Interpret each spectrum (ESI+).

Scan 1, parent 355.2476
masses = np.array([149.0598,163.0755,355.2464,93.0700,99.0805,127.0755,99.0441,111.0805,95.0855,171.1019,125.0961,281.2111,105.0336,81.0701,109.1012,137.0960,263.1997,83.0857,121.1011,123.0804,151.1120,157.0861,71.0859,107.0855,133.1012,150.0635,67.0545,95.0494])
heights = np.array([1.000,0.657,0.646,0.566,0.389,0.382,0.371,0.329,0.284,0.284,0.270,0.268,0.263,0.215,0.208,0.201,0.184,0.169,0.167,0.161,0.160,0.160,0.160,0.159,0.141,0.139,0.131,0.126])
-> Ion formula probably C20H35O5+. This scan alone may not settle the call. Confidence 0.77. Observed at 210 s.
Peak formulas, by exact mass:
- 355.2464: C20H35O5+ (precursor)
- 281.2111: C17H29O3+ (loss of C3H6O2)
- 263.1997: C17H27O2+ (loss of C3H8O3)
- 171.1019: C9H15O3+ (loss of C11H20O2)
- 163.0755: C10H11O2+ (loss of C10H24O3)
- 157.0861: C8H13O3+ (loss of C12H22O2)
- 151.1120: C10H15O+
- 149.0598: C9H9O2+
- 137.0960: C9H13O+
- 133.1012: C10H13+
- 127.0755: C7H11O2+
- 125.0961: C8H13O+
- 123.0804: C8H11O+
- 121.1011: C9H13+
- 111.0805: C7H11O+
- 109.1012: C8H13+
- 107.0855: C8H11+
- 105.0336: C7H5O+
- 99.0805: C6H11O+
- 99.0441: C5H7O2+
- 95.0855: C7H11+
- 95.0494: C6H7O+
- 93.0700: C7H9+
- 83.0857: C6H11+
- 81.0701: C6H9+
- 71.0859: C5H11+
- 67.0545: C5H7+

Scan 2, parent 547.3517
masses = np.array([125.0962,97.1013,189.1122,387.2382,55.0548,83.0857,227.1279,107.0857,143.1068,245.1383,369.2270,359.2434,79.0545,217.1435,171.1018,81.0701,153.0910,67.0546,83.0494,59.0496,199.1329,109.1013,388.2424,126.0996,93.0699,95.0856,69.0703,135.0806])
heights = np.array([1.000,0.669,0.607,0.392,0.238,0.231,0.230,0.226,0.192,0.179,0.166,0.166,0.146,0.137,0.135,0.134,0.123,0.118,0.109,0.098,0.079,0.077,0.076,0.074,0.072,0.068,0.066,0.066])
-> By mass alone: 109.1013 C8H13+, 107.0857 C8H11+, 97.1013 C7H13+, 95.0856 C7H11+, 93.0699 C7H9+, 83.0857 C6H11+, 83.0494 C5H7O+, 81.0701 C6H9+, 79.0545 C6H7+, 69.0703 C5H9+, 67.0546 C5H7+, 59.0496 C3H7O+, 55.0548 C4H7+. Tentative formulas, best first: C27H52N2O7P+ 0.26. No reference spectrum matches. Observed at 210 s.

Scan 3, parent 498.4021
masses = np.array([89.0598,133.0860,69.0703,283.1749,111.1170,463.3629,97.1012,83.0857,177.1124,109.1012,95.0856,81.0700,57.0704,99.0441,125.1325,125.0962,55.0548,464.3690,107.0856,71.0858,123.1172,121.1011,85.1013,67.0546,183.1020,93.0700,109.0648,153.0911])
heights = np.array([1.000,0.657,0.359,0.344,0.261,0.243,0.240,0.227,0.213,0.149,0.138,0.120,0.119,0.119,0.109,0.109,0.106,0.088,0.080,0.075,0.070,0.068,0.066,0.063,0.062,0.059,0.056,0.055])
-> Tentatively CCCCCCCCCCCOCCOCCOCCOCCOCCOCCOCCO or a related isomer (C25H52O8, [M+NH4]+). Confidence 0.52. Observed at 211 s.
Peak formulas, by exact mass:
- 463.3629: C25H51O7+ (loss of H2O + NH3)
- 283.1749: C12H27O7+
- 183.1020: C10H15O3+
- 177.1124: C8H17O4+
- 153.0911: C9H13O2+
- 133.0860: C6H13O3+
- 125.1325: C9H17+
- 125.0962: C8H13O+
- 123.1172: C9H15+
- 121.1011: C9H13+
- 111.1170: C8H15+
- 109.1012: C8H13+
- 109.0648: C7H9O+
- 107.0856: C8H11+
- 99.0441: C5H7O2+
- 97.1012: C7H13+
- 95.0856: C7H11+
- 93.0700: C7H9+
- 89.0598: C4H9O2+
- 85.1013: C6H13+
- 83.0857: C6H11+
- 81.0700: C6H9+
- 71.0858: C5H11+
- 69.0703: C5H9+
- 67.0546: C5H7+
- 57.0704: C4H9+
- 55.0548: C4H7+
Structure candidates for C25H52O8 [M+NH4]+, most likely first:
- CCCCCCCCCCCC(O)COCCOCCOCCOCCOCCOCCO (in silico): 0.10
- CCCCCCCCCCCOCCOCCOCCOCCOCCOCCOCCO: 0.04
- none of these: 0.86

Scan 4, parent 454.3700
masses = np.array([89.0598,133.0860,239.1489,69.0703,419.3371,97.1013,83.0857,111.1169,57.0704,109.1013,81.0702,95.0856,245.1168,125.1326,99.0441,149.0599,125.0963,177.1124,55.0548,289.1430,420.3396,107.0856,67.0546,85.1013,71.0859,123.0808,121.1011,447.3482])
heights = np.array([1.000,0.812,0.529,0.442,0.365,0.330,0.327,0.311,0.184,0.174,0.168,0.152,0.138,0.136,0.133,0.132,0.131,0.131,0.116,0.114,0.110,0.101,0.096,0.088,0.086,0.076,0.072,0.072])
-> Ion C23H52NO7+, likely [M+NH4]+ of C23H48O7; structure open. Confidence 0.84. Observed at 211 s.
Peak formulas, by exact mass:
- 419.3371: C23H47O6+ (loss of H2O + NH3)
- 239.1489: C10H23O6+
- 177.1124: C8H17O4+
- 149.0599: C9H9O2+
- 133.0860: C6H13O3+
- 125.1326: C9H17+
- 125.0963: C8H13O+
- 123.0808: C8H11O+
- 121.1011: C9H13+
- 111.1169: C8H15+
- 109.1013: C8H13+
- 107.0856: C8H11+
- 99.0441: C5H7O2+
- 97.1013: C7H13+
- 95.0856: C7H11+
- 89.0598: C4H9O2+
- 85.1013: C6H13+
- 83.0857: C6H11+
- 81.0702: C6H9+
- 71.0859: C5H11+
- 69.0703: C5H9+
- 67.0546: C5H7+
- 57.0704: C4H9+
- 55.0548: C4H7+

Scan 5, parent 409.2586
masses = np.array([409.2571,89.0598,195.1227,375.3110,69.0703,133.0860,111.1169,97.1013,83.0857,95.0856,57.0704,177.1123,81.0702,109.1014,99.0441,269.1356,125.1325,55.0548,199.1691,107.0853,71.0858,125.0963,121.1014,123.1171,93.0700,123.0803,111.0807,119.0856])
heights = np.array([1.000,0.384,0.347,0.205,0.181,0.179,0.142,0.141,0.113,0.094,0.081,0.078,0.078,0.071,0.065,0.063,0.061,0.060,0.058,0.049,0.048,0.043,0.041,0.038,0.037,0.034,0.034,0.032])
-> Ion C21H38NaO6+, likely [M+Na]+ of C21H38O6; structure open. Another ion of the same compound would help confirm this. Confidence 0.73. Observed at 211 s.
Peak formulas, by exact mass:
- 409.2571: C21H38NaO6+ (precursor)
- 269.1356: C12H22NaO5+ (loss of C9H16O)
- 199.1691: C12H23O2+
- 195.1227: C8H19O5+
- 125.1325: C9H17+
- 125.0963: C8H13O+
- 123.1171: C9H15+
- 123.0803: C8H11O+
- 121.1014: C9H13+
- 119.0856: C9H11+
- 111.1169: C8H15+
- 111.0807: C7H11O+
- 109.1014: C8H13+
- 107.0853: C8H11+
- 99.0441: C5H7O2+
- 97.1013: C7H13+
- 95.0856: C7H11+
- 93.0700: C7H9+
- 83.0857: C6H11+
- 81.0702: C6H9+
- 71.0858: C5H11+
- 69.0703: C5H9+
- 57.0704: C4H9+
- 55.0548: C4H7+

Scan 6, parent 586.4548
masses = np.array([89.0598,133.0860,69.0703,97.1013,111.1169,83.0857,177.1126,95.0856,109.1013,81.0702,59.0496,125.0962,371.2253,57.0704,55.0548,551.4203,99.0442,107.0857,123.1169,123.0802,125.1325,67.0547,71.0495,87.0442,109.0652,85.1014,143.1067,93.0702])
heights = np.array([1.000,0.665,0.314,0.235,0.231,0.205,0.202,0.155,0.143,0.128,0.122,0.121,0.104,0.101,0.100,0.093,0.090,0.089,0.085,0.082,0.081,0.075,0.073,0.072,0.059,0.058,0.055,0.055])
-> Tentatively CCCCCCCCCCCOCCOCCOCCOCCOCCOCCOCCOCCOCCO or a related isomer (C29H60O10, [M+NH4]+). Confidence 0.52. Observed at 211 s.
Peak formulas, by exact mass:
- 177.1126: C8H17O4+
- 143.1067: C8H15O2+
- 133.0860: C6H13O3+
- 125.1325: C9H17+
- 125.0962: C8H13O+
- 123.1169: C9H15+
- 123.0802: C8H11O+
- 111.1169: C8H15+
- 109.1013: C8H13+
- 109.0652: C7H9O+
- 107.0857: C8H11+
- 99.0442: C5H7O2+
- 97.1013: C7H13+
- 95.0856: C7H11+
- 93.0702: C7H9+
- 89.0598: C4H9O2+
- 87.0442: C4H7O2+
- 85.1014: C6H13+
- 83.0857: C6H11+
- 81.0702: C6H9+
- 71.0495: C4H7O+
- 69.0703: C5H9+
- 67.0547: C5H7+
- 59.0496: C3H7O+
- 57.0704: C4H9+
- 55.0548: C4H7+
Structure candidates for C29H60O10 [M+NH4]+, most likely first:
- CCCCCCCCCCCC(O)COCCOCCOCCOCCOCCOCCOCCOCCO (in silico): 0.11
- CCCCCCCCCCCOCCOCCOCCOCCOCCOCCOCCOCCOCCO: 0.05
- none of these: 0.84

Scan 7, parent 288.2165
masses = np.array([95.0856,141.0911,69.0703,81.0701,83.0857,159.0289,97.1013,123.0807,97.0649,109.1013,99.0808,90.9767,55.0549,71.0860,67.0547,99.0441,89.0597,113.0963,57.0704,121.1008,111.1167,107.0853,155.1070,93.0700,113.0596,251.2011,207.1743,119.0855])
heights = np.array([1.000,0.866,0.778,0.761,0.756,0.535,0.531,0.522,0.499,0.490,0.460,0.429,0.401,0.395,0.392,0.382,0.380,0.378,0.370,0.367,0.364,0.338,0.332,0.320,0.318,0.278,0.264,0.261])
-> Ion C15H30NO4+, likely [M+NH4]+ of C15H26O4; structure open. Confidence 0.81. Observed at 212 s.
Peak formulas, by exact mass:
- 207.1743: C14H23O+ (loss of CH7NO3)
- 155.1070: C9H15O2+ (loss of C6H15NO2)
- 141.0911: C8H13O2+ (loss of C7H17NO2)
- 123.0807: C8H11O+ (loss of C7H19NO3)
- 121.1008: C9H13+ (loss of C6H17NO4)
- 119.0855: C9H11+ (loss of C6H19NO4)
- 113.0963: C7H13O+ (loss of C8H17NO3)
- 113.0596: C6H9O2+ (loss of C9H21NO2)
- 111.1167: C8H15+ (loss of C7H15NO4)
- 109.1013: C8H13+ (loss of C7H17NO4)
- 107.0853: C8H11+ (loss of C7H19NO4)
- 99.0808: C6H11O+ (loss of C9H19NO3)
- 99.0441: C5H7O2+ (loss of C10H23NO2)
- 97.1013: C7H13+ (loss of C8H17NO4)
- 97.0649: C6H9O+ (loss of C9H21NO3)
- 95.0856: C7H11+ (loss of C8H19NO4)
- 93.0700: C7H9+ (loss of C8H21NO4)
- 83.0857: C6H11+
- 81.0701: C6H9+
- 71.0860: C5H11+
- 69.0703: C5H9+
- 67.0547: C5H7+
- 57.0704: C4H9+
- 55.0549: C4H7+

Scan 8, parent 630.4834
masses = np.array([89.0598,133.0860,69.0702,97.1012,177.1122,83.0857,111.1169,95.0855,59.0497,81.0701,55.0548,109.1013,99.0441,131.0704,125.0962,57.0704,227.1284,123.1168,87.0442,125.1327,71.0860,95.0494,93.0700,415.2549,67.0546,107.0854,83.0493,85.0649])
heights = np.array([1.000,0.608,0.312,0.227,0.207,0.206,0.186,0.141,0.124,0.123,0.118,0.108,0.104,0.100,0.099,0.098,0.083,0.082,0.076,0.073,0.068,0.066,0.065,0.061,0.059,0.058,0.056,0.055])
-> Tentatively CCCCCCCCCCCOCCOCCOCCOCCOCCOCCOCCOCCOCCOCCO or a related isomer (C31H64O11, [M+NH4]+). Confidence 0.52. Observed at 212 s.
Peak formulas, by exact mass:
- 415.2549: C18H39O10+
- 227.1284: C12H19O4+
- 177.1122: C8H17O4+
- 133.0860: C6H13O3+
- 131.0704: C6H11O3+
- 125.1327: C9H17+
- 125.0962: C8H13O+
- 123.1168: C9H15+
- 111.1169: C8H15+
- 109.1013: C8H13+
- 107.0854: C8H11+
- 99.0441: C5H7O2+
- 97.1012: C7H13+
- 95.0855: C7H11+
- 95.0494: C6H7O+
- 93.0700: C7H9+
- 89.0598: C4H9O2+
- 87.0442: C4H7O2+
- 85.0649: C5H9O+
- 83.0857: C6H11+
- 83.0493: C5H7O+
- 81.0701: C6H9+
- 71.0860: C5H11+
- 69.0702: C5H9+
- 67.0546: C5H7+
- 59.0497: C3H7O+
- 57.0704: C4H9+
- 55.0548: C4H7+
Structure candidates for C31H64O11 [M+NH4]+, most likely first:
- CCCCCCCCCCCC(O)COCCOCCOCCOCCOCCOCCOCCOCCOCCO (in silico): 0.07
- CCCCCCCCCCCOCCOCCOCCOCCOCCOCCOCCOCCOCCOCCO: 0.03
- none of these: 0.90

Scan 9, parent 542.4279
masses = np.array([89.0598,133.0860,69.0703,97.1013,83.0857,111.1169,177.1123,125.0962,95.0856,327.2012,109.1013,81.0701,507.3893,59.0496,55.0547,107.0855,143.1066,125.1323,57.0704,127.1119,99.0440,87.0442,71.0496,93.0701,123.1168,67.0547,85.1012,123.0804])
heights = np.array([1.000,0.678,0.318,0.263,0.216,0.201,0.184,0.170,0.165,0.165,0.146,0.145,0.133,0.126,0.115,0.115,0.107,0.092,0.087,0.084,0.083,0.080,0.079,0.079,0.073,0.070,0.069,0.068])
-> Ion C27H60NO9+, likely [M+NH4]+ of C27H56O9; structure open. Likely class: Organooxygen compounds. Confidence 0.95. Observed at 212 s.
Peak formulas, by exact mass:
- 507.3893: C27H55O8+ (loss of H2O + NH3)
- 327.2012: C14H31O8+
- 177.1123: C8H17O4+
- 143.1066: C8H15O2+
- 133.0860: C6H13O3+
- 127.1119: C8H15O+
- 125.1323: C9H17+
- 125.0962: C8H13O+
- 123.1168: C9H15+
- 123.0804: C8H11O+
- 111.1169: C8H15+
- 109.1013: C8H13+
- 107.0855: C8H11+
- 99.0440: C5H7O2+
- 97.1013: C7H13+
- 95.0856: C7H11+
- 93.0701: C7H9+
- 89.0598: C4H9O2+
- 87.0442: C4H7O2+
- 85.1012: C6H13+
- 83.0857: C6H11+
- 81.0701: C6H9+
- 71.0496: C4H7O+
- 69.0703: C5H9+
- 67.0547: C5H7+
- 59.0496: C3H7O+
- 57.0704: C4H9+
- 55.0547: C4H7+
Structure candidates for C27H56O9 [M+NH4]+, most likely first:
- CCCCCCCCCCCC(O)COCCOCCOCCOCCOCCOCCOCCO (in silico): 0.09
- CCCCCCCCCCCCOCOCCOCCOCCOCCOCCOCCOCCO: 0.05
- none of these: 0.86

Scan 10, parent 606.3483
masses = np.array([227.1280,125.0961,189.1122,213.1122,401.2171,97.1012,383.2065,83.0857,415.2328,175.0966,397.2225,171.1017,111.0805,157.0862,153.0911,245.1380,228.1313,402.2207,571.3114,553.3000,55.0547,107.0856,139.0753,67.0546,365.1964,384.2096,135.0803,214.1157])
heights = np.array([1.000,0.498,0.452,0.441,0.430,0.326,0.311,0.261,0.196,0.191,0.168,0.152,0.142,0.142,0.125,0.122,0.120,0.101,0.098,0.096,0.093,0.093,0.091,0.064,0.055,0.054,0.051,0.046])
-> Ion formula probably C29H52NO12+. Observed at 212 s.
Peak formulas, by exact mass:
- 571.3114: C29H47O11+ (loss of H2O + NH3)
- 553.3000: C29H45O10+ (loss of 2 H2O + NH3)
- 415.2328: C21H35O8+ (loss of C8H17NO4)
- 401.2171: C20H33O8+
- 397.2225: C21H33O7+
- 383.2065: C20H31O7+
- 245.1380: C12H21O5+
- 227.1280: C12H19O4+
- 213.1122: C11H17O4+
- 189.1122: C9H17O4+
- 175.0966: C8H15O4+
- 171.1017: C9H15O3+
- 157.0862: C8H13O3+
- 153.0911: C9H13O2+
- 139.0753: C8H11O2+
- 135.0803: C9H11O+
- 125.0961: C8H13O+
- 111.0805: C7H11O+
- 107.0856: C8H11+
- 97.1012: C7H13+
- 83.0857: C6H11+
- 67.0546: C5H7+
- 55.0547: C4H7+

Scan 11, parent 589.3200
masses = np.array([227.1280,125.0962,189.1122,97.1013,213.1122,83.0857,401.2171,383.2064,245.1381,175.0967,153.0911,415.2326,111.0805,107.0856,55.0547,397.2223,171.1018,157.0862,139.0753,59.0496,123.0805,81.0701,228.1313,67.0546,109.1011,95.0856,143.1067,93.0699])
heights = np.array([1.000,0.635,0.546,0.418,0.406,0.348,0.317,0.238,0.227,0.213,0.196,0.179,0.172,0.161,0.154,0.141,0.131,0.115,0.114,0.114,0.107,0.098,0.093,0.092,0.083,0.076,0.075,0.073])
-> Ion formula probably C29H49O12+. Observed at 212 s.
Peak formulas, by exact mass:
- 415.2326: C21H35O8+ (loss of C8H14O4)
- 401.2171: C20H33O8+ (loss of C9H16O4)
- 397.2223: C21H33O7+ (loss of C8H16O5)
- 383.2064: C20H31O7+
- 245.1381: C12H21O5+
- 227.1280: C12H19O4+
- 213.1122: C11H17O4+
- 189.1122: C9H17O4+
- 175.0967: C8H15O4+
- 171.1018: C9H15O3+
- 157.0862: C8H13O3+
- 153.0911: C9H13O2+
- 143.1067: C8H15O2+
- 139.0753: C8H11O2+
- 125.0962: C8H13O+
- 123.0805: C8H11O+
- 111.0805: C7H11O+
- 109.1011: C8H13+
- 107.0856: C8H11+
- 97.1013: C7H13+
- 95.0856: C7H11+
- 93.0699: C7H9+
- 83.0857: C6H11+
- 81.0701: C6H9+
- 67.0546: C5H7+
- 59.0496: C3H7O+
- 55.0547: C4H7+

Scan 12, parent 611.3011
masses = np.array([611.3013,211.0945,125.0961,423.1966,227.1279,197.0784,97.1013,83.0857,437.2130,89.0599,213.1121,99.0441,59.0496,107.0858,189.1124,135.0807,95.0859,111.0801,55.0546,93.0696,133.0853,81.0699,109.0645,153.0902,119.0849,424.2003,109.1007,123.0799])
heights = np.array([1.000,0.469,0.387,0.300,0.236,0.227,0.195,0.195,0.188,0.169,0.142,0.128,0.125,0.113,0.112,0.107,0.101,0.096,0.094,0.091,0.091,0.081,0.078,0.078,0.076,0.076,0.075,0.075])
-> Ion formula probably C29H48NaO12+. Observed at 212 s.
Peak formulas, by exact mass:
- 611.3013: C29H48NaO12+ (precursor)
- 437.2130: C21H34NaO8+ (loss of C8H14O4)
- 227.1279: C12H19O4+
- 213.1121: C11H17O4+
- 211.0945: C9H16NaO4+
- 197.0784: C8H14NaO4+
- 189.1124: C9H17O4+
- 153.0902: C9H13O2+
- 135.0807: C9H11O+
- 133.0853: C6H13O3+
- 125.0961: C8H13O+
- 123.0799: C8H11O+
- 119.0849: C9H11+
- 111.0801: C7H11O+
- 109.1007: C8H13+
- 109.0645: C7H9O+
- 107.0858: C8H11+
- 99.0441: C5H7O2+
- 97.1013: C7H13+
- 95.0859: C7H11+
- 93.0696: C7H9+
- 89.0599: C4H9O2+
- 83.0857: C6H11+
- 81.0699: C6H9+
- 59.0496: C3H7O+
- 55.0546: C4H7+

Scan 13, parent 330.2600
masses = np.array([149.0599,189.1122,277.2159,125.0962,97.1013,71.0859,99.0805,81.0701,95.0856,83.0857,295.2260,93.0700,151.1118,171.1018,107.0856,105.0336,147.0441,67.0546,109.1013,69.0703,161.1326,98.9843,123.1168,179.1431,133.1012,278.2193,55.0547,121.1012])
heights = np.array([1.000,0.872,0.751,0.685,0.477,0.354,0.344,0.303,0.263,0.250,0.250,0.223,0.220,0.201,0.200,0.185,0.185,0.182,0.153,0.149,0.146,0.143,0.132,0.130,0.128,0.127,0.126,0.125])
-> By mass alone: 123.1168 C9H15+, 121.1012 C9H13+, 109.1013 C8H13+, 107.0856 C8H11+, 97.1013 C7H13+, 95.0856 C7H11+, 93.0700 C7H9+, 83.0857 C6H11+, 81.0701 C6H9+, 71.0859 C5H11+, 69.0703 C5H9+, 67.0546 C5H7+, 55.0547 C4H7+. No formula scored well. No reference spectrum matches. Observed at 213 s.

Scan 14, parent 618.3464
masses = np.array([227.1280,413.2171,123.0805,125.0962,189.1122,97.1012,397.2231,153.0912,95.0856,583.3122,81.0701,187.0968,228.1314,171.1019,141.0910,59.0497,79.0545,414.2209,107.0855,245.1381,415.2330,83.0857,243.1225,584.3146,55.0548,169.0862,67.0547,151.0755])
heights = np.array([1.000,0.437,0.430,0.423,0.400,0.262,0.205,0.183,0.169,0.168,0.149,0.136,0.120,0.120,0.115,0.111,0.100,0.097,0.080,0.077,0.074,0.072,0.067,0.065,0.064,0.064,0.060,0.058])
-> Ion formula probably C30H52NO12+. Another ion of the same compound would help confirm this. Confidence 0.58. Observed at 213 s.
Peak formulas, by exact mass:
- 583.3122: C30H47O11+ (loss of H2O + NH3)
- 415.2330: C21H35O8+
- 413.2171: C21H33O8+
- 397.2231: C21H33O7+
- 245.1381: C12H21O5+
- 243.1225: C12H19O5+
- 227.1280: C12H19O4+
- 189.1122: C9H17O4+
- 187.0968: C9H15O4+
- 171.1019: C9H15O3+
- 169.0862: C9H13O3+
- 153.0912: C9H13O2+
- 151.0755: C9H11O2+
- 141.0910: C8H13O2+
- 125.0962: C8H13O+
- 123.0805: C8H11O+
- 107.0855: C8H11+
- 97.1012: C7H13+
- 95.0856: C7H11+
- 83.0857: C6H11+
- 81.0701: C6H9+
- 79.0545: C6H7+
- 67.0547: C5H7+
- 59.0497: C3H7O+
- 55.0548: C4H7+

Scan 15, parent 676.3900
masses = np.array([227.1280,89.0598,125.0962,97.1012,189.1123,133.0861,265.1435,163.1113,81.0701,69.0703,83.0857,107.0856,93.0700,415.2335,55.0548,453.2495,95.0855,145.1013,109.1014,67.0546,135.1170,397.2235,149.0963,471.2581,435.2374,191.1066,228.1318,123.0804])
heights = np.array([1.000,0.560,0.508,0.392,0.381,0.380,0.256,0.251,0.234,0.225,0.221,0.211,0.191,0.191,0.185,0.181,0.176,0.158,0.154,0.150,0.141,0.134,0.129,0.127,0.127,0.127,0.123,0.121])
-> By mass alone: 145.1013 C11H13+, 135.1170 C10H15+, 109.1014 C8H13+, 107.0856 C8H11+, 97.1012 C7H13+, 95.0855 C7H11+, 93.0700 C7H9+, 89.0598 C4H9O2+, 83.0857 C6H11+, 81.0701 C6H9+, 69.0703 C5H9+, 67.0546 C5H7+, 55.0548 C4H7+. Commonly read as 89.0598 (polyethylene glycol unit), though other structures fit. Tentative formulas, best first: C33H58NO13+ 0.44. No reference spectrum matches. Observed at 213 s.

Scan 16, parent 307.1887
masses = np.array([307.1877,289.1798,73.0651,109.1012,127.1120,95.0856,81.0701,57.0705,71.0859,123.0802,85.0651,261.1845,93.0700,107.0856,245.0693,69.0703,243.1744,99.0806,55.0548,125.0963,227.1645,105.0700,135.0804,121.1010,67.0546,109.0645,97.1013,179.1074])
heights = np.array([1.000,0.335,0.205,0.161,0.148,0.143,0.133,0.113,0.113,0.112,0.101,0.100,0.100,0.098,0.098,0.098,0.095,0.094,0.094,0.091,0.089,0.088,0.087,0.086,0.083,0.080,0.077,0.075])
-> Mass differences fit CH2O2 to 261.1845. Tentative formulas, best first: C18H27O4+ 0.89. Assuming C18H27O4+: main product ions: 289.1798 C18H25O3+, 261.1845 C17H25O2+, 243.1744 C17H23O+, 227.1645 C13H23O3+, 179.1074 C11H15O2+, 135.0804 C9H11O+, 127.1120 C8H15O+, 125.0963 C8H13O+, 123.0802 C8H11O+, 121.1010 C9H13+, 109.1012 C8H13+, 109.0645 C7H9O+, 107.0856 C8H11+, 105.0700 C8H9+, 99.0806 C6H11O+, 97.1013 C7H13+, 95.0856 C7H11+, 93.0700 C7H9+, 85.0651 C5H9O+, 81.0701 C6H9+, 73.0651 C4H9O+, 71.0859 C5H11+, 69.0703 C5H9+, 67.0546 C5H7+, 57.0705 C4H9+, 55.0548 C4H7+. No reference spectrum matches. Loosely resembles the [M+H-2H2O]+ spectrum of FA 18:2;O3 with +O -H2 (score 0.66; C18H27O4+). Observed at 214 s.

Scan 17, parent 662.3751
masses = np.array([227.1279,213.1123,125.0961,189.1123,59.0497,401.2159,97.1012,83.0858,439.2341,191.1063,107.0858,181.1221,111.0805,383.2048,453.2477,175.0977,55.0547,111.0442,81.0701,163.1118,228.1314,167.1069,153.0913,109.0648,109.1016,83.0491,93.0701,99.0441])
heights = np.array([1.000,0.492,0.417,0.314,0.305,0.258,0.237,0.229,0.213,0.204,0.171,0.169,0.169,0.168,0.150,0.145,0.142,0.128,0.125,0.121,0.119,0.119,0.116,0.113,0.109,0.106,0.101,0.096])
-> Ion formula probably C32H56NO13+. This scan alone may not settle the call. Confidence 0.76. Observed at 214 s.
Peak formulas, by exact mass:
- 453.2477: C24H37O8+
- 439.2341: C23H35O8+
- 401.2159: C20H33O8+
- 383.2048: C20H31O7+
- 227.1279: C12H19O4+
- 213.1123: C11H17O4+
- 191.1063: C12H15O2+
- 189.1123: C9H17O4+
- 181.1221: C11H17O2+
- 167.1069: C10H15O2+
- 163.1118: C11H15O+
- 153.0913: C9H13O2+
- 125.0961: C8H13O+
- 111.0805: C7H11O+
- 111.0442: C6H7O2+
- 109.1016: C8H13+
- 109.0648: C7H9O+
- 107.0858: C8H11+
- 99.0441: C5H7O2+
- 97.1012: C7H13+
- 93.0701: C7H9+
- 83.0858: C6H11+
- 83.0491: C5H7O+
- 81.0701: C6H9+
- 59.0497: C3H7O+
- 55.0547: C4H7+

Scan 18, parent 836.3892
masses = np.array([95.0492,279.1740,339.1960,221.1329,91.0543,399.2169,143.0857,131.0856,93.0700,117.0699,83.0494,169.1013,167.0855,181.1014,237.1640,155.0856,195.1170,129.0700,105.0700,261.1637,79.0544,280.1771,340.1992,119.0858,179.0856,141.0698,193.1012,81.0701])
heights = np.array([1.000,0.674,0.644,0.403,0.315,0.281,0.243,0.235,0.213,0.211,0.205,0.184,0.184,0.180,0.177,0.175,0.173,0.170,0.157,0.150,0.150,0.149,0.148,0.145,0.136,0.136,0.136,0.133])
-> By mass alone: 169.1013 C13H13+, 155.0856 C12H11+, 143.0857 C11H11+, 141.0698 C11H9+, 131.0856 C10H11+, 129.0700 C10H9+, 119.0858 C9H11+, 117.0699 C9H9+, 105.0700 C8H9+, 93.0700 C7H9+, 91.0543 C7H7+, 83.0494 C5H7O+, 81.0701 C6H9+, 79.0544 C6H7+. Commonly read as 91.0543 (benzyl or tropylium), though other structures fit. No formula scored well. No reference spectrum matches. Observed at 214 s.

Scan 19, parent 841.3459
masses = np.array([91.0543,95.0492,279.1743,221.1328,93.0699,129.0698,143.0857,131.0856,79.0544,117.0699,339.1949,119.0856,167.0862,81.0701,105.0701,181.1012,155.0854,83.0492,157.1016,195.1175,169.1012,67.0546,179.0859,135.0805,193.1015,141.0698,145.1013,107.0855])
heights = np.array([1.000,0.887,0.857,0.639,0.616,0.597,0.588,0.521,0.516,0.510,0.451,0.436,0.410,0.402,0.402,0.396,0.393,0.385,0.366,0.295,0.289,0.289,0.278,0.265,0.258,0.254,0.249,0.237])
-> By mass alone: 169.1012 C13H13+, 157.1016 C12H13+, 155.0854 C12H11+, 145.1013 C11H13+, 143.0857 C11H11+, 141.0698 C11H9+, 131.0856 C10H11+, 129.0698 C10H9+, 119.0856 C9H11+, 117.0699 C9H9+, 107.0855 C8H11+, 105.0701 C8H9+, 93.0699 C7H9+, 91.0543 C7H7+, 81.0701 C6H9+, 79.0544 C6H7+, 67.0546 C5H7+. Commonly read as 91.0543 (benzyl or tropylium), though other structures fit. No formula scored well. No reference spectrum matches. Observed at 214 s.

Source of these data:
Species: Homo sapiens
Instrument: Q Exactive
Run details: time: day 4; material: arm skin swab; extract: ethanol-water (9:1); method: C18 reverse phase, positive ESI, Q Exactive
Accession: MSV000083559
